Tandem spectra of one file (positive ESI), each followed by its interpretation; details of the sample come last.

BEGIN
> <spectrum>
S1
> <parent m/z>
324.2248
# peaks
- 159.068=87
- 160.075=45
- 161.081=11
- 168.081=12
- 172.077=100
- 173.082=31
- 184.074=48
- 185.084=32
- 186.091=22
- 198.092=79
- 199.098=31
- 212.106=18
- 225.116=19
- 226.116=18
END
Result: No confident match or formula. Retention 2087 s.

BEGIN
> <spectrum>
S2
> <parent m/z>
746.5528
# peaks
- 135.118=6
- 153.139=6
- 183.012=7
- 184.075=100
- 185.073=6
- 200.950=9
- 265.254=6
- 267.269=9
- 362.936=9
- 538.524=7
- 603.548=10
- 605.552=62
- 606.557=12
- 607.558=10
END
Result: By mass alone: 153.139 C9H17N2+, 135.118 C10H15+. Retention 2091 s.

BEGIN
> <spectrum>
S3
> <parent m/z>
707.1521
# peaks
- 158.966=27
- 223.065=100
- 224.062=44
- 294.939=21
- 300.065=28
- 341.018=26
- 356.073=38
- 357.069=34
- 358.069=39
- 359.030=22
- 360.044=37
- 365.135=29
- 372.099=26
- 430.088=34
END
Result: Unknown. Retention 2141 s.

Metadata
Organism or sample type: Pseudomonas aeruginosa
Acquired on: maXis
Preparation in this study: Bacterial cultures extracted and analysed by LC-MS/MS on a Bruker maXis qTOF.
Run details: treatment: phenazine-1-carboxamide; strain: PAO1; genotype: wild type
Dataset: Paeruginosa PAO1 - PhzF2 metabolomics
